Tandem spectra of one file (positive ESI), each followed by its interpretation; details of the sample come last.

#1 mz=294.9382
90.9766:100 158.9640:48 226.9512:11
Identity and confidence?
Reads as inorganic or metal-containing ion. (p = 0.80). Retention time: 407 s.

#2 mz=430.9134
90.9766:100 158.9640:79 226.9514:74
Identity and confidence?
Likely salt cluster ion: C6H6O12Na7+. (p = 0.84). Retention time: 408 s.

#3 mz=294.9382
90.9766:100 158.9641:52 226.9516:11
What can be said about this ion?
Reads as inorganic or metal-containing ion. (p = 0.80). Retention time: 428 s.

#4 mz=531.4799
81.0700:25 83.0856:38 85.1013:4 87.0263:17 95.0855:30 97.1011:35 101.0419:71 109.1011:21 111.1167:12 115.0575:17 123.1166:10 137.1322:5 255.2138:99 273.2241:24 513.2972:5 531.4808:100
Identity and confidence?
Formula candidates: C32H67O3S+, score 0.54. If right, neutral C32H66O3S, [M+H]+. Under C32H67O3S+: assigned ions: 273.2241 C16H33OS+, 255.2138 C16H31S+, 137.1322 C10H17+, 123.1166 C9H15+, 115.0575 C6H11S+, 111.1167 C8H15+, 109.1011 C8H13+, 101.0419 C5H9S+, 97.1011 C7H13+, 95.0855 C7H11+, 87.0263 C4H7S+, 85.1013 C6H13+, 83.0856 C6H11+, 81.0700 C6H9+. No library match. Retention time: 425 s.

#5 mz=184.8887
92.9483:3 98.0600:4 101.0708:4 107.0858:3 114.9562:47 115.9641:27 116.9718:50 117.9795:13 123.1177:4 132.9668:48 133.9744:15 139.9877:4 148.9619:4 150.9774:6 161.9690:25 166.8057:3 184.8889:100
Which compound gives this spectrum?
Reads as inorganic or metal-containing ion. (p = 0.80). Retention time: 424 s.

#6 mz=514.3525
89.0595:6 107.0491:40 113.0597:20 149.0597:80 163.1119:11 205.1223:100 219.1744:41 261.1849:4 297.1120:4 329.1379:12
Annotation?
C31H48NO5+; most likely C31H44O5 as [M+NH4]+. No structure assigned. (p = 0.88). Retention time: 405 s.
Assigned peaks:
- 107.0491: C7H7O+
- 113.0597: C6H9O2+
- 149.0597: C9H9O2+
- 163.1119: C11H15O+
- 205.1223: C13H17O2+
- 219.1744: C15H23O+
- 261.1849: C17H25O2+
- 329.1379: C19H21O5+
Possible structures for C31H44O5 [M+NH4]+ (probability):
- Cc1cc(CCC(=O)O)cc(C(C)(C)C)c1OC(=O)CCc1cc(C(C)(C)C)c(O)c(C(C)(C)C)c1 (0.15)
- other (0.85)

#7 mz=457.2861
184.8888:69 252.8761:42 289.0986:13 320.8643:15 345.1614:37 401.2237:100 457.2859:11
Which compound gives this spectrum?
Tentative composition C28H42O3P+. A better scan would help confirm this. (p = 0.69). Retention time: 420 s.
Assigned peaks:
- 289.0986: C16H18O3P+
- 345.1614: C20H26O3P+
- 401.2237: C24H34O3P+ (loss of C4H8)
- 457.2859: C28H42O3P+ precursor
Possible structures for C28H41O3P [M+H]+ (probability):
- CC(C)(C)c1cc(C(C)(C)C)c2op(O)oc3c(C(C)(C)C)cc(C(C)(C)C)cc3c2c1 (0.17)
- other (0.83)

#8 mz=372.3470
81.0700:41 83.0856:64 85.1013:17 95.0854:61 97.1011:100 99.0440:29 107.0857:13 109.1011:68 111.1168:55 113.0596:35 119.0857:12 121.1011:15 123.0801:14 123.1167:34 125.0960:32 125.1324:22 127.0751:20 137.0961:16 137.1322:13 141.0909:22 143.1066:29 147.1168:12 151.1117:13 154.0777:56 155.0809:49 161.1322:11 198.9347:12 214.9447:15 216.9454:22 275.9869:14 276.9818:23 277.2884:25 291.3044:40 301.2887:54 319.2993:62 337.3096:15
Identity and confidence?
Tentative composition C22H46NO3+. (p = 0.87). Retention time: 406 s.
Assigned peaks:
- 81.0700: C6H9+
- 83.0856: C6H11+
- 85.1013: C6H13+
- 95.0854: C7H11+
- 97.1011: C7H13+
- 99.0440: C5H7O2+
- 107.0857: C8H11+
- 109.1011: C8H13+
- 111.1168: C8H15+
- 113.0596: C6H9O2+
- 119.0857: C9H11+
- 121.1011: C9H13+
- 123.0801: C8H11O+
- 123.1167: C9H15+
- 125.0960: C8H13O+
- 125.1324: C9H17+
- 127.0751: C7H11O2+
- 137.0961: C9H13O+
- 137.1322: C10H17+
- 141.0909: C8H13O2+
- 143.1066: C8H15O2+
- 147.1168: C11H15+
- 151.1117: C10H15O+
- 161.1322: C12H17+
- 277.2884: C20H37+ (loss of C2H9NO3)
- 291.3044: C21H39+ (loss of CH7NO3)
- 301.2887: C22H37+ (loss of H9NO3)
- 319.2993: C22H39O+ (loss of 2 H2O + NH3)
- 337.3096: C22H41O2+ (loss of H2O + NH3)

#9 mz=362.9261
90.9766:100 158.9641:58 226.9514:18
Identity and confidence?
Reads as inorganic or metal-containing ion. (p = 0.80). Retention time: 426 s.

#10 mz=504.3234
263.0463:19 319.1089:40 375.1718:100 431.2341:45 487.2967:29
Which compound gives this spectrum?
Tentatively CC(C)(C)c1cc2c(c(C(C)(C)C)c1)OP(=O)(O)Oc1c(cc(C(C)(C)C)cc1C(C)(C)C)C2 (C29H43O4P, [M+NH4]+). (p = 0.63). Retention time: 406 s.
Assigned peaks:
- 263.0463: C13H12O4P+
- 319.1089: C17H20O4P+
- 375.1718: C21H28O4P+
- 431.2341: C25H36O4P+ (loss of C4H11N)
- 487.2967: C29H44O4P+ (loss of NH3)
Possible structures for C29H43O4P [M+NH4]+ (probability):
- CC(C)(C)c1cc2c(c(C(C)(C)C)c1)OP(=O)(O)Oc1c(cc(C(C)(C)C)cc1C(C)(C)C)C2 (0.63)
- other (0.37)

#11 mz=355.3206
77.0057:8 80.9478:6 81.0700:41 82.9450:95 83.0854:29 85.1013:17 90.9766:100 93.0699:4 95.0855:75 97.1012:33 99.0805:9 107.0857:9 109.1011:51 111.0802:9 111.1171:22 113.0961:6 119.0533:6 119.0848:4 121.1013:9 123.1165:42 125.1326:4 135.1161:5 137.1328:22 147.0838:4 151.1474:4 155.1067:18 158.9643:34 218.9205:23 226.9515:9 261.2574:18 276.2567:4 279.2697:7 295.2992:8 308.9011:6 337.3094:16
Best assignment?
C22H43O3+; most likely C22H42O3 as [M+H]+. No structure assigned. (p = 0.76). Retention time: 416 s.
Assigned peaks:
- 81.0700: C6H9+
- 83.0854: C6H11+
- 85.1013: C6H13+
- 93.0699: C7H9+
- 95.0855: C7H11+
- 97.1012: C7H13+
- 99.0805: C6H11O+
- 107.0857: C8H11+
- 109.1011: C8H13+
- 111.0802: C7H11O+
- 111.1171: C8H15+
- 113.0961: C7H13O+
- 119.0848: C9H11+
- 121.1013: C9H13+
- 123.1165: C9H15+
- 125.1326: C9H17+
- 135.1161: C10H15+
- 137.1328: C10H17+
- 151.1474: C11H19+
- 155.1067: C9H15O2+
- 261.2574: C19H33+ (loss of C3H10O3)
- 295.2992: C20H39O+ (loss of C2H4O2)
- 337.3094: C22H41O2+ (loss of H2O)

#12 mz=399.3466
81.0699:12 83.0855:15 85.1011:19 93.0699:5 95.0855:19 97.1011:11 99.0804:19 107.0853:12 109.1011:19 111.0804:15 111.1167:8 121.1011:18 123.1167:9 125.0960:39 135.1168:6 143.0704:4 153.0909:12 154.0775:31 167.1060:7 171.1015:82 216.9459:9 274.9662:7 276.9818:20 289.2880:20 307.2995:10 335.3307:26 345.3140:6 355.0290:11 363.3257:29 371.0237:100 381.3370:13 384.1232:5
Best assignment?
C24H47O4+; most likely C24H46O4 as [M+H]+. No structure assigned. (p = 0.92). Retention time: 426 s.
Assigned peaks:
- 81.0699: C6H9+
- 83.0855: C6H11+
- 85.1011: C6H13+
- 93.0699: C7H9+
- 95.0855: C7H11+
- 97.1011: C7H13+
- 99.0804: C6H11O+
- 107.0853: C8H11+
- 109.1011: C8H13+
- 111.0804: C7H11O+
- 111.1167: C8H15+
- 121.1011: C9H13+
- 123.1167: C9H15+
- 125.0960: C8H13O+
- 135.1168: C10H15+
- 143.0704: C7H11O3+
- 153.0909: C9H13O2+
- 167.1060: C10H15O2+
- 171.1015: C9H15O3+
- 289.2880: C21H37+
- 307.2995: C21H39O+ (loss of C3H8O3)
- 335.3307: C23H43O+ (loss of CH2O2 + H2O)
- 345.3140: C24H41O+ (loss of 3 H2O)
- 363.3257: C24H43O2+ (loss of 2 H2O)
- 381.3370: C24H45O3+ (loss of H2O)

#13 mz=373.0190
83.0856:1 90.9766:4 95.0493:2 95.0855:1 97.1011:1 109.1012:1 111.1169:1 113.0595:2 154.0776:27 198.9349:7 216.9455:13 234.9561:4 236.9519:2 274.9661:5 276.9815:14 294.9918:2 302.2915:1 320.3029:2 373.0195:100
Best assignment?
Reads as inorganic or metal-containing ion. (p = 0.80). Retention time: 409 s.

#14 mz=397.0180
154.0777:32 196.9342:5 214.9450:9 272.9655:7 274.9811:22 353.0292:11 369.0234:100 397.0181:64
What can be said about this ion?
Mass differences fit CO to 369.0234, CO2 to 353.0292. Formula candidates: C19H14BrN2O3+, score 0.31. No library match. Retention time: 422 s.

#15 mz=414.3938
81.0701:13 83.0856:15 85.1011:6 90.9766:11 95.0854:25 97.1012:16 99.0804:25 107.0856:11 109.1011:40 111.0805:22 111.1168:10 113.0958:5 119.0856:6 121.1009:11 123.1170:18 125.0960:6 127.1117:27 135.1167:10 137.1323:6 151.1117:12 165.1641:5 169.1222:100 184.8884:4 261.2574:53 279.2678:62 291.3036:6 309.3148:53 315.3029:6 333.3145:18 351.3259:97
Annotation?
C25H52NO3+; most likely C25H48O3 as [M+NH4]+. No structure assigned. (p = 0.78). Retention time: 424 s.
Assigned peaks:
- 81.0701: C6H9+
- 83.0856: C6H11+
- 85.1011: C6H13+
- 95.0854: C7H11+
- 97.1012: C7H13+
- 99.0804: C6H11O+
- 107.0856: C8H11+
- 109.1011: C8H13+
- 111.0805: C7H11O+
- 111.1168: C8H15+
- 113.0958: C7H13O+
- 119.0856: C9H11+
- 121.1009: C9H13+
- 123.1170: C9H15+
- 125.0960: C8H13O+
- 127.1117: C8H15O+
- 135.1167: C10H15+
- 137.1323: C10H17+
- 151.1117: C10H15O+
- 165.1641: C12H21+
- 169.1222: C10H17O2+
- 309.3148: C21H41O+
- 333.3145: C23H41O+ (loss of C2H11NO2)
- 351.3259: C23H43O2+ (loss of C2H9NO)

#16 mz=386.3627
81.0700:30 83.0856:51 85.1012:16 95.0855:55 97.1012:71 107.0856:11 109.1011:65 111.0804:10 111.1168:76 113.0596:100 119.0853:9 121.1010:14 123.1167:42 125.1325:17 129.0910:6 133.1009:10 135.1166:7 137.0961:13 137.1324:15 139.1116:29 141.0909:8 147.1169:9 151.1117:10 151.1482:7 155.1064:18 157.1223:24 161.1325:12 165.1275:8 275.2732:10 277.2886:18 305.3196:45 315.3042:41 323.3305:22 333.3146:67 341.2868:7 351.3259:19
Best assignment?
C23H48NO3+; most likely C23H44O3 as [M+NH4]+. No structure assigned. (p = 0.88). Retention time: 419 s.
Assigned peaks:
- 81.0700: C6H9+
- 83.0856: C6H11+
- 85.1012: C6H13+
- 95.0855: C7H11+
- 97.1012: C7H13+
- 107.0856: C8H11+
- 109.1011: C8H13+
- 111.0804: C7H11O+
- 111.1168: C8H15+
- 113.0596: C6H9O2+
- 119.0853: C9H11+
- 121.1010: C9H13+
- 123.1167: C9H15+
- 125.1325: C9H17+
- 129.0910: C7H13O2+
- 133.1009: C10H13+
- 135.1166: C10H15+
- 137.0961: C9H13O+
- 137.1324: C10H17+
- 139.1116: C9H15O+
- 141.0909: C8H13O2+
- 147.1169: C11H15+
- 151.1117: C10H15O+
- 151.1482: C11H19+
- 155.1064: C9H15O2+
- 157.1223: C9H17O2+
- 161.1325: C12H17+
- 165.1275: C11H17O+
- 275.2732: C20H35+
- 277.2886: C20H37+
- 305.3196: C22H41+ (loss of CH7NO3)
- 315.3042: C23H39+ (loss of H9NO3)
- 323.3305: C22H43O+ (loss of CH5NO2)
- 333.3146: C23H41O+ (loss of 2 H2O + NH3)
- 351.3259: C23H43O2+ (loss of H2O + NH3)

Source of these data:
Sample origin: Homo sapiens
Acquired on: Q Exactive
Preparation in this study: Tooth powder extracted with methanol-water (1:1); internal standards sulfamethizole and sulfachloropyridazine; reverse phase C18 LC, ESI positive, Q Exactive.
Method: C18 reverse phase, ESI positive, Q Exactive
Material: tooth powder
Extract: methanol-water (1:1)
Clinical group: no disease reported
Dataset: phase2 1000 teeth
Repository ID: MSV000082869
